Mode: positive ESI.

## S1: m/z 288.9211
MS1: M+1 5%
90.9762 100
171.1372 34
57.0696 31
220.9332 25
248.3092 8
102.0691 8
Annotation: No annotation. Retention time: 642 s. Energy setting: 35.

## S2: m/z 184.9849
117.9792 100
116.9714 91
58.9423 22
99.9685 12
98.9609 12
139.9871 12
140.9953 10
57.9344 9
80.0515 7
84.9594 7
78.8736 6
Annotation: Reads as inorganic or metal-containing ion. Retention time: 638 s. Energy setting: 35.

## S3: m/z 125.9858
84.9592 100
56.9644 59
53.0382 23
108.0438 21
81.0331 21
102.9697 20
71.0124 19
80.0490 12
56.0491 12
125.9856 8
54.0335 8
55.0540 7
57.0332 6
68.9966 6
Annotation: Probably not a sample metabolite as such: calcium adduct ion, CaC3H4NO2+. The spectrum may be mixed. Retention time: 642 s. Energy setting: 35.

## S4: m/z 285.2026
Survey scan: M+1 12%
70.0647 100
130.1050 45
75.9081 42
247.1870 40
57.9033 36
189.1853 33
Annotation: The ion is C12H25N6O2+. This scan alone may not settle the call. Retention time: 644 s. Energy setting: 35.

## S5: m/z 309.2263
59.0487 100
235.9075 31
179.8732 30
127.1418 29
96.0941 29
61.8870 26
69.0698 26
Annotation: Tentatively PPG (5), CC(O)COC(C)COC(C)COC(C)COC(C)CO (C15H32O6, [M+H]+). Retention time: 645 s. Energy setting: 35.

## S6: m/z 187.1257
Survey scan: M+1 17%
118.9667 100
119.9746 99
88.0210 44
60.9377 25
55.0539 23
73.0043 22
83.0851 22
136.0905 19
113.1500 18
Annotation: The ion is C9H19N2S+. This scan alone may not settle the call. Some main peaks are unassigned, so the spectrum may be mixed. Retention time: 638 s. Energy setting: 35.

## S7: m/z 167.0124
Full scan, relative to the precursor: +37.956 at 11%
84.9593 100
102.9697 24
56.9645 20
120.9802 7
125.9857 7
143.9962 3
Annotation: Reads as inorganic or metal-containing ion. Retention time: 640 s. Energy setting: 35.

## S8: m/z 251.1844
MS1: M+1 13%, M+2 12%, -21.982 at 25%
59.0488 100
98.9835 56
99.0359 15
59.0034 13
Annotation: Ion formula probably C12H27O5+. Retention time: 639 s. Energy setting: 35.
Chance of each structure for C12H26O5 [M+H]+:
- Tetrapropylene glycol, CC(O)COC(C)COC(C)COC(C)CO: 40%
- something else: 60%
Annotated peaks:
- 59.0488 = C3H7O+

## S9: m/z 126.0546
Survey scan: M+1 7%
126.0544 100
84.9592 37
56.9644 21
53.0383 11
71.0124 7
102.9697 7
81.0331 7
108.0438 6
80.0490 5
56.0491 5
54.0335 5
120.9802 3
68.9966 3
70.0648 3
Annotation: Ion C6H8NO2+, likely [M+H]+ of C6H7NO2; structure open. Retention time: 638 s. Energy setting: 35.

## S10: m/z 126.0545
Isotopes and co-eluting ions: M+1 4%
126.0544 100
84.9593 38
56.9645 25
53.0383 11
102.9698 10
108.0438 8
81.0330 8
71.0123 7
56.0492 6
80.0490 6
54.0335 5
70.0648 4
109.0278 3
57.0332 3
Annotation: Ion C6H8NO2+, likely [M+H]+ of C6H7NO2; structure open. Retention time: 642 s. Energy setting: 35.

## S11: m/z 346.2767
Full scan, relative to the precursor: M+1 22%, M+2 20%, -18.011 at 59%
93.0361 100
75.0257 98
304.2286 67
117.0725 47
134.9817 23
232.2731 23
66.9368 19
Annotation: Precursor loses C3H6 to 304.2286. Candidate ion formulas, none certain: C19H40NO2S+ 0.16. Retention time: 641 s. Energy setting: 35.

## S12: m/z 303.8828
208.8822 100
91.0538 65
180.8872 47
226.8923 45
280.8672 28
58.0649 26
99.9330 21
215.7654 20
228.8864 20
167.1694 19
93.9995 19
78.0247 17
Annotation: Reads as inorganic or metal-containing ion. The spectrum may be mixed. Retention time: 641 s. Energy setting: 35.

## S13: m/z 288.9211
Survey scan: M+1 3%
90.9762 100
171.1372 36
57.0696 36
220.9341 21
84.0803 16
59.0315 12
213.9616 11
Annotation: No annotation. Retention time: 646 s. Energy setting: 35.

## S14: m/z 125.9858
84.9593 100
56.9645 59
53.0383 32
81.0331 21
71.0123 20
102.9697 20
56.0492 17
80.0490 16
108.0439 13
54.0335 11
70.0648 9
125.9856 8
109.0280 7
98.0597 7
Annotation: Unassigned. The spectrum may be mixed. Retention time: 639 s. Energy setting: 35.

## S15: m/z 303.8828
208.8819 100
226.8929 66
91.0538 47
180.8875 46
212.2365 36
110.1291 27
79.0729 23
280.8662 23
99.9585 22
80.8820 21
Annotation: Reads as inorganic or metal-containing ion. The spectrum may be mixed. Retention time: 645 s. Energy setting: 35.

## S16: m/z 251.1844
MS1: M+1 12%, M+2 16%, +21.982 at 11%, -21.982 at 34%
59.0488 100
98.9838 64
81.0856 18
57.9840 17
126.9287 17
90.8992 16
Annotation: Ion formula probably C12H27O5+. Some main peaks are unassigned, so the spectrum may be mixed. Retention time: 646 s. Energy setting: 35.

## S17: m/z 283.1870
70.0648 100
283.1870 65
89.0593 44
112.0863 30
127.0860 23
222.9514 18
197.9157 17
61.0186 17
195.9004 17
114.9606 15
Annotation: Ion C12H23N6O2+, likely [M+H]+ of C12H22N6O2; structure open. Likely class: Carboxylic acids and derivatives. This scan alone may not settle the call. The spectrum may be mixed. Retention time: 640 s. Energy setting: 35.
Annotated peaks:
- 70.0648 = C4H8N+
- 112.0863 = C5H10N3+
- 127.0860 = C6H11N2O+
- 283.1870 = C12H23N6O2+ (precursor)

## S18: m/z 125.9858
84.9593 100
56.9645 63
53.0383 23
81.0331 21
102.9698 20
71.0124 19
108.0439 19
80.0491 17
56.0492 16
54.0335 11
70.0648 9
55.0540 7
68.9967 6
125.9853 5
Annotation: Unassigned. The spectrum may be mixed. Retention time: 646 s. Energy setting: 35.

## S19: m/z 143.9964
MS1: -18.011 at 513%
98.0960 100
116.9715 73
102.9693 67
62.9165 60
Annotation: Reads as inorganic or metal-containing ion. Retention time: 643 s. Energy setting: 35.

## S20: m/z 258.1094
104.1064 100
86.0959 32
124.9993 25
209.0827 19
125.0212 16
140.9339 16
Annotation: Candidate ion formulas, none certain: C8H21NO6P+ 0.39. Retention time: 638 s. Energy setting: 35.

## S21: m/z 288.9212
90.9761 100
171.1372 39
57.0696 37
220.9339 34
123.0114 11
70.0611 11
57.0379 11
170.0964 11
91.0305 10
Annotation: Unassigned. Retention time: 639 s. Energy setting: 35.

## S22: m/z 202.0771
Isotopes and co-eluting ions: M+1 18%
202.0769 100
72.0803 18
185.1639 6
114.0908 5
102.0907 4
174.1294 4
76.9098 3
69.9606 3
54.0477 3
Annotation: Unassigned. Retention time: 645 s. Energy setting: 35.

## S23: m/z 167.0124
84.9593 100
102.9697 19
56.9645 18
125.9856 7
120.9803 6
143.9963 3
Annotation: Reads as inorganic or metal-containing ion. The spectrum may be mixed. Retention time: 643 s. Energy setting: 35.

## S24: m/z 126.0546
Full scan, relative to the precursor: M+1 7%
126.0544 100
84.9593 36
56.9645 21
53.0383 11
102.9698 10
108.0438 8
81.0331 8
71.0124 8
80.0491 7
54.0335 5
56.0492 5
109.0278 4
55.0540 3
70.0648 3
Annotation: Ion C6H8NO2+, likely [M+H]+ of C6H7NO2; structure open. Retention time: 645 s. Energy setting: 35.

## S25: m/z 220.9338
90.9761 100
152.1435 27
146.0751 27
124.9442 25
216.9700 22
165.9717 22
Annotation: Reads as inorganic or metal-containing ion. Retention time: 643 s. Energy setting: 35.

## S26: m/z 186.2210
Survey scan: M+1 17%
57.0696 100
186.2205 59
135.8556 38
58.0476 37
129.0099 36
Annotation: The ion is C12H28N+. Retention time: 642 s. Energy setting: 35.

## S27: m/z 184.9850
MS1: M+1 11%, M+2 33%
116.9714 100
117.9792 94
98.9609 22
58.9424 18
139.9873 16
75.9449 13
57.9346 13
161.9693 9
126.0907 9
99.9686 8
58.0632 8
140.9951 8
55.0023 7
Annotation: Reads as inorganic or metal-containing ion. Retention time: 645 s. Energy setting: 35.

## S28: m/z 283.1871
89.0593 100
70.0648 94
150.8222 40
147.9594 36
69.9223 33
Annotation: Ion C12H23N6O2+, likely [M+H]+ of C12H22N6O2; structure open. Likely class: Carboxylic acids and derivatives. This scan alone may not settle the call. The spectrum may be mixed. Retention time: 643 s. Energy setting: 35.
Annotated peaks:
- 70.0648 = C4H8N+

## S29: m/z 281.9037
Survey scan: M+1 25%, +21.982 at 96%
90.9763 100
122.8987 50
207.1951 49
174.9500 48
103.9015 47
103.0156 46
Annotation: Reads as inorganic or metal-containing ion. Retention time: 641 s. Energy setting: 35.

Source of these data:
Organism or sample type: Homo sapiens
Mass spectrometer: Obitrap ID-X Tribrid
Study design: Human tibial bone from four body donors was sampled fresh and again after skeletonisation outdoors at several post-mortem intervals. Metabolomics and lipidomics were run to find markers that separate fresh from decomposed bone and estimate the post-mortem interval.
Run details: material: tibial bone; method: HILIC, positive ESI, metabolomics; decomposition stage: Fresh; clinical group: deceased body donor; time: 2-10 days (fresh, pre-placement)
Project: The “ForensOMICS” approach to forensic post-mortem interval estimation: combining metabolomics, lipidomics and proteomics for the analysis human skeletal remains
